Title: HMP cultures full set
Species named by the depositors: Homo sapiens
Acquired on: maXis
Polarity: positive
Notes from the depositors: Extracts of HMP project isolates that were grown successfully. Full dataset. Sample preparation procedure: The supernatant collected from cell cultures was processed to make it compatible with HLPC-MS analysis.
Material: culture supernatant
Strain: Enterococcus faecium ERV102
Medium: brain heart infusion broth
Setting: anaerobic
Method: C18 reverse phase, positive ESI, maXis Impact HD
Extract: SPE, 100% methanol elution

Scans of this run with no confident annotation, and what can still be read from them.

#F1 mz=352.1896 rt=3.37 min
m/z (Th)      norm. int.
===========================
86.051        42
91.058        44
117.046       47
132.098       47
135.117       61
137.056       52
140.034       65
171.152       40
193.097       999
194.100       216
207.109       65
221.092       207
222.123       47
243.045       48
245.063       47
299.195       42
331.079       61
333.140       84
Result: Fragments with one fitting formula: 140.034 C6H6NO3+, 135.117 C10H15+. No confident formula. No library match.

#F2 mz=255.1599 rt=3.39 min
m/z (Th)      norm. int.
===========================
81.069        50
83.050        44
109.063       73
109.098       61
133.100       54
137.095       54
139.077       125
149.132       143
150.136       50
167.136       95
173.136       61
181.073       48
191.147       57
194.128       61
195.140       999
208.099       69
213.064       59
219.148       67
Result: The ion is C14H23O4+. This scan alone may not settle the call.

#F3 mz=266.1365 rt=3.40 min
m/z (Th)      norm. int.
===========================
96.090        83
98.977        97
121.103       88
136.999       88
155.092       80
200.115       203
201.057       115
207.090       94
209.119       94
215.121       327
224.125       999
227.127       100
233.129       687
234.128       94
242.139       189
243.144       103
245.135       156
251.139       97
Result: The ion is C12H21NNaO4+. Another ion of the same compound would help confirm this.

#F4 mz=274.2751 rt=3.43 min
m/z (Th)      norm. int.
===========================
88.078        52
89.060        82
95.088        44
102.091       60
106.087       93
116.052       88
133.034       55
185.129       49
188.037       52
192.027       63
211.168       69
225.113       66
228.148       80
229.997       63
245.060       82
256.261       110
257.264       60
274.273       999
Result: The ion is C16H36NO2+.

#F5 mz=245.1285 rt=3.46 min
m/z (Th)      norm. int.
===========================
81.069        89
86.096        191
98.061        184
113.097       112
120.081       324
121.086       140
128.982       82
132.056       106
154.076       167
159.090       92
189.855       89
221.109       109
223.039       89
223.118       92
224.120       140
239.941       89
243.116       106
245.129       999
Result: Tentatively cyclo(L-Phe-D-Pro), O=C1NC(Cc2ccccc2)C(=O)N2CCCC12 or a related isomer (C14H16N2O2, [M+H]+).

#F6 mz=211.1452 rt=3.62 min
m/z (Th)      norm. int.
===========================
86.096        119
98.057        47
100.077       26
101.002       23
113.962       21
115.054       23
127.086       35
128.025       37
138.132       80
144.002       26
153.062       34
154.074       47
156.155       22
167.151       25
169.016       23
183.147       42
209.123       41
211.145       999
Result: Tentatively Cyclo(proline-leucine), CC(C)CC1NC(=O)C2CCCN2C1=O or a related isomer (C11H18N2O2, [M+H]+).

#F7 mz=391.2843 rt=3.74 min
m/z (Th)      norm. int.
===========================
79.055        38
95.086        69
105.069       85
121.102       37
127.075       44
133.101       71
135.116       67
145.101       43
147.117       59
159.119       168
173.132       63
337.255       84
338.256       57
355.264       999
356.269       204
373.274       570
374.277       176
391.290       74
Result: Tentatively 3a,7k-chenodeoxy-cholic-acid, CC(CCC(=O)O)C1CCC2C3C(=O)CC4CC(O)CCC4(C)C3CCC12C or a related isomer (C24H38O4, [M+H]+). Class: Steroids and steroid derivatives.
Structure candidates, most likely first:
  3a,7k-chenodeoxy-cholic-acid, CC(CCC(=O)O)C1CCC2C3C(=O)CC4CC(O)CCC4(C)C3CCC12C as [M+H]+, p=29%
  3beta-Hydroxy-11-oxo-5beta-cholan-24-oic Acid, CC(CCC(=O)O)C1CCC2C3CCC4CC(O)CCC4(C)C3C(=O)CC12C as [M+H]+, p=9%
  CC(CCC(=O)O)C1CCC2C3CC(=O)C4CC(O)CCC4(C)C3CCC12C as [M+H]+, p=8%
  6a,12a-Dihydroxylithocholic acid, CC(CCC(=O)O)C1CCC2C3CC(O)C4CC(O)CCC4(C)C3CC(O)C12C as [M+H-H2O]+, p=5%
  CC(CCC(=O)O)C1CCC2C3CCC4CCCCC4(C)C3C(=O)C(O)C12C as [M+H]+, p=3%
  other, p=46%
Assigned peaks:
  m/z 373.274 C24H37O3+ loss of H2O
  m/z 355.264 C24H35O2+ loss of 2 H2O
  m/z 337.255 C24H33O+ loss of 3 H2O
  m/z 173.132 C13H17+
  m/z 147.117 C11H15+
  m/z 145.101 C11H13+
  m/z 135.116 C10H15+
  m/z 133.101 C10H13+
  m/z 127.075 C7H11O2+
  m/z 105.069 C8H9+
  m/z 95.086 C7H11+

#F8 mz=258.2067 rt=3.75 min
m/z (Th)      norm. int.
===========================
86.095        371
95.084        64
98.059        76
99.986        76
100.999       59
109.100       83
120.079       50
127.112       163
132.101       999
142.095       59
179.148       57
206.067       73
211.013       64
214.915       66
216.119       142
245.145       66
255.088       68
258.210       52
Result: C14H28NO3+; most likely C14H27NO3 as [M+H]+. No structure assigned. Class: Carboxylic acids and derivatives. This scan alone may not settle the call.
Assigned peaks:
  m/z 132.101 C6H14NO2+
  m/z 127.112 C8H15O+
  m/z 98.059 C5H8NO+

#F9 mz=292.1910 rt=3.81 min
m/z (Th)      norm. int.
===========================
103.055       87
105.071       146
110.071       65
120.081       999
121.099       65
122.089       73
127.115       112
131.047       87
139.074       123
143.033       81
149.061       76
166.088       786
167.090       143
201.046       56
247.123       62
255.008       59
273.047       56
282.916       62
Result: C17H26NO3+; most likely C17H25NO3 as [M+H]+. No structure assigned. Class: Carboxylic acids and derivatives. This scan alone may not settle the call.
Structure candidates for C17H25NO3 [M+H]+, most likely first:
  Phe-C8:0, CCCCCCCC(=O)NC(Cc1ccccc1)C(=O)O, p=17%
  other, p=83%
Assigned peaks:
  m/z 149.061 C9H9O2+
  m/z 139.074 C8H11O2+
  m/z 105.071 C8H9+
  m/z 103.055 C8H7+

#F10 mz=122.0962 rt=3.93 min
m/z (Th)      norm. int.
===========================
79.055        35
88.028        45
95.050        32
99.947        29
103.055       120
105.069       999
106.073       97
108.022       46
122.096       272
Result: The ion is C8H12N+. Class: Benzene and substituted derivatives. This scan alone may not settle the call.
Assigned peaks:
  m/z 122.096 C8H12N+ (precursor)
  m/z 105.069 C8H9+ loss of NH3

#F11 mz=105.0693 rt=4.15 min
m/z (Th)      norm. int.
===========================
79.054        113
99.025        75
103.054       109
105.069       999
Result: The ion is C8H9+.

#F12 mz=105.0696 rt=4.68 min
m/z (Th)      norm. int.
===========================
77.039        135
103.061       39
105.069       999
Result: The ion is C8H9+. This scan alone may not settle the call.
Structure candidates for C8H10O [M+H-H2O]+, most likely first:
  1-Phenylethanol, CC(O)c1ccccc1, p=12%
  3-methylbenzyl alcohol, Cc1cccc(CO)c1, p=5%
  4-Methylbenzyl alcohol, Cc1ccc(CO)cc1, p=4%
  other, p=79%
Assigned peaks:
  m/z 105.069 C8H9+ (precursor)
  m/z 77.039 C6H5+ loss of C2H4

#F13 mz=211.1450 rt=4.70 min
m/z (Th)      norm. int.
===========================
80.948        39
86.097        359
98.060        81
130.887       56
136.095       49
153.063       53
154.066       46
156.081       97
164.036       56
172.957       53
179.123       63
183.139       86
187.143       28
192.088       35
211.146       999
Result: Tentative composition C11H19N2O2+. This scan alone may not settle the call.

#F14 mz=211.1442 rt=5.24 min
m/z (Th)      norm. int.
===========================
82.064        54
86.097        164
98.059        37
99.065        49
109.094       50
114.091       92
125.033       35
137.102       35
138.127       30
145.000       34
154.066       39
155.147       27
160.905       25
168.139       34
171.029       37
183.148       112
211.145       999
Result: Tentatively Cyclo(proline-leucine), CC(C)CC1NC(=O)C2CCCN2C1=O or a related isomer (C11H18N2O2, [M+H]+). Class: Carboxylic acids and derivatives.
Structure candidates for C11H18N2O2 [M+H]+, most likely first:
  Cyclo(proline-leucine), CC(C)CC1NC(=O)C2CCCN2C1=O, p=39%
  CCCCC1NC(=O)C2CCCN2C1=O, p=6%
  other, p=55%
Assigned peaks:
  m/z 211.145 C11H19N2O2+ (precursor)
  m/z 183.148 C10H19N2O+ loss of CO
  m/z 168.139 C10H18NO+ loss of HNCO
  m/z 138.127 C9H16N+ loss of C2H3NO2
  m/z 125.033 C5H5N2O2+ loss of C6H14
  m/z 114.091 C6H12NO+ loss of C5H7NO
  m/z 98.059 C5H8NO+
  m/z 86.097 C5H12N+
  m/z 82.064 C5H8N+

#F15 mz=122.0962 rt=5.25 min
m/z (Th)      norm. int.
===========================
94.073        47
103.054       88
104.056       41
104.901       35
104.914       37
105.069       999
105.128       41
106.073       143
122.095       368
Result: Tentative composition C8H12N+. This scan alone may not settle the call.

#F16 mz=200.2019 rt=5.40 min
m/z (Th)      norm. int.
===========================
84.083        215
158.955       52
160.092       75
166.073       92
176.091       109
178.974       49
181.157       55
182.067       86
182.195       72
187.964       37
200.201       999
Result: The ion is C12H26NO+. This scan alone may not settle the call.

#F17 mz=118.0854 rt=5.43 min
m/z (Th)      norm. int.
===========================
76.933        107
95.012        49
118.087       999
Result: Tentative composition C5H12NO2+. This scan alone may not settle the call.

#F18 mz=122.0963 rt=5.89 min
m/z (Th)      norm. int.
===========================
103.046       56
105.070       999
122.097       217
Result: The ion is C8H12N+.
Assigned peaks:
  m/z 122.097 C8H12N+ (precursor)
  m/z 105.070 C8H9+ loss of NH3

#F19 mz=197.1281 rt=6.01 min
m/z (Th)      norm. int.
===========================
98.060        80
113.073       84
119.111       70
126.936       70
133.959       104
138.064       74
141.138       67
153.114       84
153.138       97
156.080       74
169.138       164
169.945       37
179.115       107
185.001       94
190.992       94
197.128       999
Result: Tentative composition C10H17N2O2+.

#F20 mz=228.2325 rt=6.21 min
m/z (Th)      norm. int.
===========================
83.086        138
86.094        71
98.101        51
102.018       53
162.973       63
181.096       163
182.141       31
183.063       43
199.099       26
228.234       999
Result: Tentative composition C14H30NO+. This scan alone may not settle the call.

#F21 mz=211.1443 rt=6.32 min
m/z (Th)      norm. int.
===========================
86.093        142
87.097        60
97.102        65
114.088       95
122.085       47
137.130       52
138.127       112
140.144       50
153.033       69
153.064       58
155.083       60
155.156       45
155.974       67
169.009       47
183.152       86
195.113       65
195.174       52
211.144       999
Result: The ion is C11H19N2O2+.

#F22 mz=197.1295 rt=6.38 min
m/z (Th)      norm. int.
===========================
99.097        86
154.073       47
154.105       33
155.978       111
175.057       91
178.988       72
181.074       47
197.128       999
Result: Tentative composition C10H17N2O2+. This scan alone may not settle the call.

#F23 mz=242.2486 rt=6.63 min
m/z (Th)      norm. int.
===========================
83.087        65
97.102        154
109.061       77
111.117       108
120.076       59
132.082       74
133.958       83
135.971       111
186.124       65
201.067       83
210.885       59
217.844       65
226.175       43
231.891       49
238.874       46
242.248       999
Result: Tentative composition C15H32NO+. This scan alone may not settle the call.

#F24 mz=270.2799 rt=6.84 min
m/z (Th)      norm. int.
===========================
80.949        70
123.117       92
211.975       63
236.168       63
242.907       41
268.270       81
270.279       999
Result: Tentative composition C17H36NO+. This scan alone may not settle the call.

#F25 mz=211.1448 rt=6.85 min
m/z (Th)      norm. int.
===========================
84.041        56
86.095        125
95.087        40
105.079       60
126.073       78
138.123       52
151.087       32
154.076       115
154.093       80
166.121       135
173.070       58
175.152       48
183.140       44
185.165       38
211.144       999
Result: Tentative composition C11H19N2O2+.
